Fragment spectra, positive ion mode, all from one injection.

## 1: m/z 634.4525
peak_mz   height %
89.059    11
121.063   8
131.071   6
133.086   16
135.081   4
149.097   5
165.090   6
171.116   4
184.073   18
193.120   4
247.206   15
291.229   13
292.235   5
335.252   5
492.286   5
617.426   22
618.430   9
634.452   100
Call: Losses from the precursor: NH3 to 617.426. Low-mass fragments fit 89.059 C4H9O2+. Formula: undetermined. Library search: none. Observed at 6.7 min.

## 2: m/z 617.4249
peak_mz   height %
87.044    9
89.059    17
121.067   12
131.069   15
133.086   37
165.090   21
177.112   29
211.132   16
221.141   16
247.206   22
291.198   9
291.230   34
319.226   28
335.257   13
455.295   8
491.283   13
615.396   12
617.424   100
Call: Likely Nonoxynol-9, CCCCCCCCCc1ccc(OCCOCCOCCOCCOCCOCCOCCOCCOCCO)cc1 (C33H60O10, [M+H]+). Observed at 6.7 min.

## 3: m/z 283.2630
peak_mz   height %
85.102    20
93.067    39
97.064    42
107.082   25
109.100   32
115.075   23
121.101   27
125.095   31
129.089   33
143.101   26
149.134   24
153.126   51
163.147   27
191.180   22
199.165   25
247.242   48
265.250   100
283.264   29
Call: The ion is C18H35O2+. Much of the strong signal is not assigned to this ion. Observed at 6.7 min.

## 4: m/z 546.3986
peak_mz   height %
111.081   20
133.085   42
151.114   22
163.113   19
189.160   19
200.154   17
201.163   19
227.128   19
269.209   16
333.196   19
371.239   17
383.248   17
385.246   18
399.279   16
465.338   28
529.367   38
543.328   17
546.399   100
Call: The ion is C29H56NO8+. This scan alone may not settle the call. Observed at 6.8 min.

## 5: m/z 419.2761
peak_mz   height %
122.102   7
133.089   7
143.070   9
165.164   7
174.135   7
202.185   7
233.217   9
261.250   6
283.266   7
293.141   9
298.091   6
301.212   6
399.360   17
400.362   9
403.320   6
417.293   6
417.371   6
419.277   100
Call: Best ion formula, uncertain: C23H40NaO5+. This ion alone may not settle the call. Observed at 6.8 min.

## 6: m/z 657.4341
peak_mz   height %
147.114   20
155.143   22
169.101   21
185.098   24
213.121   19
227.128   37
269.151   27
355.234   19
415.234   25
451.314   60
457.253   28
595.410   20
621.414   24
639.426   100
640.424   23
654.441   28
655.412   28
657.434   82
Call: Losses from the precursor: H2O to 639.426, 2 H2O to 621.414. Low-mass fragments fit 169.101 C13H13+. Tentative formulas, best first: C34H61N2O10+ (77% of fragment height). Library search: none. Observed at 6.9 min.

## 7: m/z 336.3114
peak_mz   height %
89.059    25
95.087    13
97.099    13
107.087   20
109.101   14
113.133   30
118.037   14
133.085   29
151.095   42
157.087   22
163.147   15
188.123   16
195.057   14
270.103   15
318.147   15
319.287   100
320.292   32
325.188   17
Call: Best ion formula, uncertain: C18H42NO4+. This ion alone may not settle the call. Observed at 7.0 min.

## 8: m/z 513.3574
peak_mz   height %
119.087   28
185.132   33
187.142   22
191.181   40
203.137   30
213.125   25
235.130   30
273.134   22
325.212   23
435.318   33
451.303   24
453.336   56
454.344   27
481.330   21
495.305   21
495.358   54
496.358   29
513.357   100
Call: Best ion formula, uncertain: C32H49O5+. This scan alone may not settle the call. Much of the strong signal is not assigned to this ion. Observed at 7.1 min.

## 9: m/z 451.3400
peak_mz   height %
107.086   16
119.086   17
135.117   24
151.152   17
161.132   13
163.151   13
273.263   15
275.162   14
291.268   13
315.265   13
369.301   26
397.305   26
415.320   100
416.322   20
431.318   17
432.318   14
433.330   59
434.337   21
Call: Best ion formula, uncertain: C27H47O5+. This scan alone may not settle the call. Estimated probability 0.84. Observed at 7.2 min.
Annotated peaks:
  107.086 C8H11+
  119.086 C9H11+
  135.117 C10H15+
  161.132 C12H17+
  291.268 C20H35O+
  369.301 C22H41O4+ (C5H6O lost)
  415.320 C27H43O3+ (2 H2O lost)
  433.330 C27H45O4+ (H2O lost)
  434.337 C27H46O4+•

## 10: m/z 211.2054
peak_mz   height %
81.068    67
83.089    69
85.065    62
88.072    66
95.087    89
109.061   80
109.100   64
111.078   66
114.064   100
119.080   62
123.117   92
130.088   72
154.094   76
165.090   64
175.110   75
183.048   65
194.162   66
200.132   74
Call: Best ion formula, uncertain: C14H27O+. Much of the strong signal is not assigned to this ion. Observed at 7.3 min.

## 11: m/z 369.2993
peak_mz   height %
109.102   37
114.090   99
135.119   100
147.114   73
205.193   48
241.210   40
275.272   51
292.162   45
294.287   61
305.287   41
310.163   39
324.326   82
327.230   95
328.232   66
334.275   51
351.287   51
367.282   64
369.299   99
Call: Best ion formula, uncertain: C22H41O4+. Much of the strong signal is not assigned to this ion. Observed at 7.4 min.

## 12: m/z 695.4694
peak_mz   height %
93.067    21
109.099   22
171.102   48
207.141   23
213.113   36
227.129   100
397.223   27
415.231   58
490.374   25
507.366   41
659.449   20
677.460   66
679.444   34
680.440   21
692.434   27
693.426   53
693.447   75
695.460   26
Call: Losses from the precursor: H2O to 677.460, 2 H2O to 659.449. Low-mass fragments fit 171.102 C9H15O3+. Formula: undetermined. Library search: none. Observed at 7.4 min.

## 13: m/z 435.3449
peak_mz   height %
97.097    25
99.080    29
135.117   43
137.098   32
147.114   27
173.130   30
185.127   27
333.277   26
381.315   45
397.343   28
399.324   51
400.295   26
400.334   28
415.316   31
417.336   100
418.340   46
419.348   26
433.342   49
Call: Best ion formula, uncertain: C27H47O4+. This scan alone may not settle the call. Much of the strong signal is not assigned to this ion. Observed at 7.5 min.

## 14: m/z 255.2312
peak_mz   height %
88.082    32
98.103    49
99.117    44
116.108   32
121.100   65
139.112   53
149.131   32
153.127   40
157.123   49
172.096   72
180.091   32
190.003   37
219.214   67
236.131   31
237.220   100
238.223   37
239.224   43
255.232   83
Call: The ion is C16H31O2+. Observed at 7.5 min.

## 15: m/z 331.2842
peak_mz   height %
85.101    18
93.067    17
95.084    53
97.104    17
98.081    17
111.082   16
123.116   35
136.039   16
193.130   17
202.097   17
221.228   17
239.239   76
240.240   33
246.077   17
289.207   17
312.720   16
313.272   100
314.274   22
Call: The ion is C19H39O4+. Observed at 7.5 min.

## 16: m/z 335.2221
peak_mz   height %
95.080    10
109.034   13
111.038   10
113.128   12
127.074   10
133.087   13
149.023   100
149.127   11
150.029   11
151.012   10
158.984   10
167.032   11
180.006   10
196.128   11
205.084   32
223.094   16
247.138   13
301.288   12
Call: C20H31O4+; most likely C20H30O4 as [M+H]+. No structure assigned. Observed at 7.8 min.

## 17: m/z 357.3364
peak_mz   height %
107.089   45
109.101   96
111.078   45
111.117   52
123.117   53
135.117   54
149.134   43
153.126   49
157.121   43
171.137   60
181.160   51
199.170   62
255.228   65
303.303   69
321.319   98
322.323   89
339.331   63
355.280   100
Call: The ion is C22H45O3+. This ion alone may not settle the call. Observed at 8.0 min.

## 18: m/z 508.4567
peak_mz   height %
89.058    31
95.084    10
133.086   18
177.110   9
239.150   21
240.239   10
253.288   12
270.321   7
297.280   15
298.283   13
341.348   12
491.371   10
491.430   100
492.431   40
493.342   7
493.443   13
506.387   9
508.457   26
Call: Best ion formula, uncertain: C28H62NO6+. Estimated probability 0.57. Observed at 8.9 min.
Structure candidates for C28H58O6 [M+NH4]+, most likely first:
  2-[2-[2-[2-(2-octadecoxyethoxy)ethoxy]ethoxy]ethoxy]ethanol, CCCCCCCCCCCCCCCCCCOCCOCCOCCOCCOCCO: 20%
  none of these: 80%
Annotated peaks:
  239.150 C10H23O6+
  253.288 C18H37+
  491.430 C28H59O6+ (NH3 lost)
  508.457 C28H62NO6+ (precursor)

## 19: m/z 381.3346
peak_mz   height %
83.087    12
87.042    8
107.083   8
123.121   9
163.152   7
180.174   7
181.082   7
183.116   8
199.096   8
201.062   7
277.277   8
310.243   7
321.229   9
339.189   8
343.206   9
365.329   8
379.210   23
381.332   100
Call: Best ion formula, uncertain: C22H46NaO3+. This ion alone may not settle the call. Observed at 9.0 min.

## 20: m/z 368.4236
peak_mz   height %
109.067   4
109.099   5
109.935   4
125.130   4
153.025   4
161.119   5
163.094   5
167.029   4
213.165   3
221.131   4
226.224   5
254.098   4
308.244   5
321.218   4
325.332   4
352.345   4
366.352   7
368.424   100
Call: Best ion formula, uncertain: C25H54N+. This scan alone may not settle the call. Observed at 9.0 min.

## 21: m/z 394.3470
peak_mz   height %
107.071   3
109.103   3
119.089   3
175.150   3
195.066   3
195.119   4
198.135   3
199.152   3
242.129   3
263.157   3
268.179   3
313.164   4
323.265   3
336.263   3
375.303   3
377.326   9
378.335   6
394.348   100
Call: Best ion formula, uncertain: C28H44N+. The call may need more than this one scan. Observed at 9.4 min.

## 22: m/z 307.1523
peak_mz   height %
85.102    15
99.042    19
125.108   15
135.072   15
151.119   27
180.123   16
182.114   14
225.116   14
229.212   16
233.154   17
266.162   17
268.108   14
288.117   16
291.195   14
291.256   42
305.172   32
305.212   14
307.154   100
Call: Low-mass fragments fit 125.108 C7H13N2+, 85.102 C6H13+. Formula: undetermined. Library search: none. Observed at 9.5 min.

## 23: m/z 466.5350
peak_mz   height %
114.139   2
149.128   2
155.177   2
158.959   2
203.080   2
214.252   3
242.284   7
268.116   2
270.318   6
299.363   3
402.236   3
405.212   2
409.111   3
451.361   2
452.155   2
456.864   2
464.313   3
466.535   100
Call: The ion is C32H68N+. Observed at 9.8 min.

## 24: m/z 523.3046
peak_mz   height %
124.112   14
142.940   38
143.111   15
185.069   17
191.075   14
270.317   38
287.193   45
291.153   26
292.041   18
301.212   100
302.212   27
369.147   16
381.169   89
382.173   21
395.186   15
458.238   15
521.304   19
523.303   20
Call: Low-mass fragments fit 124.112 C8H14N+. Formula: undetermined. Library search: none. Observed at 9.9 min.

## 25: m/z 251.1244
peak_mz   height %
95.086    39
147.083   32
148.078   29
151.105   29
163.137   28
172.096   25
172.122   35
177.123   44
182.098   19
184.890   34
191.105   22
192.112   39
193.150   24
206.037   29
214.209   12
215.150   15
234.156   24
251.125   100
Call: Best ion formula, uncertain: C12H20NaO4+. This scan alone may not settle the call. Observed at 9.9 min.

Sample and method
Listed for the study as a whole: Homo sapiens, environmental samples
Acquired on: maXis
Preparation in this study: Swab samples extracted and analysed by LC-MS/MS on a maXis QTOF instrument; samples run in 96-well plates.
Material: house wall surface
Data set: Amazon skin and environmental samples
Repository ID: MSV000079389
